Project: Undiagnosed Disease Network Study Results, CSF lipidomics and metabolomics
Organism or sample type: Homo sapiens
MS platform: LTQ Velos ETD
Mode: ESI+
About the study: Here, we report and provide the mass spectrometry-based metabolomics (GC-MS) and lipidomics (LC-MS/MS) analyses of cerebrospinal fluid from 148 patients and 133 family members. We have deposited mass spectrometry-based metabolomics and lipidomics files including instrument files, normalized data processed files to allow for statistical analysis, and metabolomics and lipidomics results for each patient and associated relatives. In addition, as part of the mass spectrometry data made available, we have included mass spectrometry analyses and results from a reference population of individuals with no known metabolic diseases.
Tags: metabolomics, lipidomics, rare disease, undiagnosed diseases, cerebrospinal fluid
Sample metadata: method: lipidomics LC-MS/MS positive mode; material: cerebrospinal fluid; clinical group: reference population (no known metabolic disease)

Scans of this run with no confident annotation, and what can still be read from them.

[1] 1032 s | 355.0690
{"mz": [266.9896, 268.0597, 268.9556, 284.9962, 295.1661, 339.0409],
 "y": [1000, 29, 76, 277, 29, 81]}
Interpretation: Reads as siloxane background ion. This scan alone may not settle the call.

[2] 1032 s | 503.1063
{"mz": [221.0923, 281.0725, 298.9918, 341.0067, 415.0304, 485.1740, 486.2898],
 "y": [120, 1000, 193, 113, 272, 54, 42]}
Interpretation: Reads as siloxane background ion. This scan alone may not settle the call.

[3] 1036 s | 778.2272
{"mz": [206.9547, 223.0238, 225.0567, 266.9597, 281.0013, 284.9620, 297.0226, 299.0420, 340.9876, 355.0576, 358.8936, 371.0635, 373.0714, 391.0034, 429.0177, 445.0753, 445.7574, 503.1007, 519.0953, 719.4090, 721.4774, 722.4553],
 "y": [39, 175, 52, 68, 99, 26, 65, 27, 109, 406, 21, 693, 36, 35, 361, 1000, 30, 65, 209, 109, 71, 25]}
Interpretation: Reads as siloxane background ion. This scan alone may not settle the call.

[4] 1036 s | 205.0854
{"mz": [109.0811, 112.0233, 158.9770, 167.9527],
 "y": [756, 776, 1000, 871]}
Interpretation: Best ion formula, uncertain: C12H13O3+.

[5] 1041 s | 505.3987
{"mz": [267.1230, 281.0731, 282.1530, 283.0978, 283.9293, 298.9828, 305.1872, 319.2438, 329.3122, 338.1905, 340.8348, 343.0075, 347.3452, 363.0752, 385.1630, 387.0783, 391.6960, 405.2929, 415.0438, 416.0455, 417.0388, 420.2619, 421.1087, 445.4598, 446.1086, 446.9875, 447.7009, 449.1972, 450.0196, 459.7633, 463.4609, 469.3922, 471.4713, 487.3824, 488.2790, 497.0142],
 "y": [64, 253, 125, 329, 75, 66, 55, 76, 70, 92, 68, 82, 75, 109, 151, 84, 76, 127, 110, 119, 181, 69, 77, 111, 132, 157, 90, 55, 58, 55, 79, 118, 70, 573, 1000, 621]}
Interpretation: Best ion formula, uncertain: C30H53N2O4+. This scan alone may not settle the call. Some main peaks are unassigned, so the spectrum may be mixed.

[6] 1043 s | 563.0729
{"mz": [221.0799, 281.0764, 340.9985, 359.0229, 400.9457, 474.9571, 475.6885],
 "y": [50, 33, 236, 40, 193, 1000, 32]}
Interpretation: Reads as inorganic or metal-containing ion.

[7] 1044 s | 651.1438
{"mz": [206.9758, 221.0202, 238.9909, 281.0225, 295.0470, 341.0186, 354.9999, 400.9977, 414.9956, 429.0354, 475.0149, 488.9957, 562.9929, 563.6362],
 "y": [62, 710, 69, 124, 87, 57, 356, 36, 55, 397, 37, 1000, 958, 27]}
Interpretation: Reads as siloxane background ion. This scan alone may not settle the call.

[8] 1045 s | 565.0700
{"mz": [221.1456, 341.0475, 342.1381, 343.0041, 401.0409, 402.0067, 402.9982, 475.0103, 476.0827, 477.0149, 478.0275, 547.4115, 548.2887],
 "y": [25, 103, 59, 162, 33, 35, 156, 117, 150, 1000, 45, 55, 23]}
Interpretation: Reads as siloxane background ion. This scan alone may not settle the call.

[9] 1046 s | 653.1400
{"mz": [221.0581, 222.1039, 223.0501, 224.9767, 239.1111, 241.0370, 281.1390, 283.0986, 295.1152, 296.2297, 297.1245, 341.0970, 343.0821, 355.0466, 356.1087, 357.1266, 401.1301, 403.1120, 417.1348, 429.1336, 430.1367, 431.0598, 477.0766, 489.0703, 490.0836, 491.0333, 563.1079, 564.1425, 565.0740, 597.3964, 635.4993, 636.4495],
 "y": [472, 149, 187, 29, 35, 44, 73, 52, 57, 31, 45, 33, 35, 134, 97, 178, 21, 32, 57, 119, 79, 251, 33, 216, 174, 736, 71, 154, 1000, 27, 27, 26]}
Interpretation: Reads as siloxane background ion. This scan alone may not settle the call.

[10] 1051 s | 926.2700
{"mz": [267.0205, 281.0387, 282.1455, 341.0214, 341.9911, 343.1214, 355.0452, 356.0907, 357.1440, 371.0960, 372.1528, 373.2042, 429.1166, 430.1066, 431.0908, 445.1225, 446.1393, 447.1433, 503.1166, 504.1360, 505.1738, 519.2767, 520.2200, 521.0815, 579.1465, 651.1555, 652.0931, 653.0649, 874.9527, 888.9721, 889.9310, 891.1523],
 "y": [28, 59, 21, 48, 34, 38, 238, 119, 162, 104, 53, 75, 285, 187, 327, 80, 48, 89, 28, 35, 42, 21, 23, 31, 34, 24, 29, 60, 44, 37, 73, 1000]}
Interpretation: Reads as siloxane background ion. This scan alone may not settle the call.

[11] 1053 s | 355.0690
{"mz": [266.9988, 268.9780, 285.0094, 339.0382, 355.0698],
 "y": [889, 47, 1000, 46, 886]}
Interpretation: Reads as siloxane background ion.

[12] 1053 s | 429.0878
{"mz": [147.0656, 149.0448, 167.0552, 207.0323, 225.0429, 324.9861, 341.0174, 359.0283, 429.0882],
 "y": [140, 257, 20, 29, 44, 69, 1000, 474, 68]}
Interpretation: Reads as siloxane background ion.

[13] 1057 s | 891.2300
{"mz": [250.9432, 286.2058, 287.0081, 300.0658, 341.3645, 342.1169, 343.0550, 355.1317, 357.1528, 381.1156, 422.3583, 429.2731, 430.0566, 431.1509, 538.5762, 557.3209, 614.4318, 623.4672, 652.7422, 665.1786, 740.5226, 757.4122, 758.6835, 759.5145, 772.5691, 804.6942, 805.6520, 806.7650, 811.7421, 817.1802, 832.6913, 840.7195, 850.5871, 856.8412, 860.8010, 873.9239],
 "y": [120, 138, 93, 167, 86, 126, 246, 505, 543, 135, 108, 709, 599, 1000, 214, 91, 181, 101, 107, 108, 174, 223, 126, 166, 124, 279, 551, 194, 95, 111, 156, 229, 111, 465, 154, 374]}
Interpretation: Best ion formula, uncertain: C42H44NaO20+.

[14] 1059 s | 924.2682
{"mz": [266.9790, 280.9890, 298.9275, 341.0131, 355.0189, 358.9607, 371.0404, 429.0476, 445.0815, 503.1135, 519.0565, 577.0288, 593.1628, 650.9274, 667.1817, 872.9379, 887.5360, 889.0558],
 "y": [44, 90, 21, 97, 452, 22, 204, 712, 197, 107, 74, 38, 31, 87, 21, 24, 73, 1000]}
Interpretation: Reads as siloxane background ion. This scan alone may not settle the call.

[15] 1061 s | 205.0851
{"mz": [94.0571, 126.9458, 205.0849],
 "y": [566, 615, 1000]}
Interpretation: Best ion formula, uncertain: C12H13O3+. This scan alone may not settle the call.
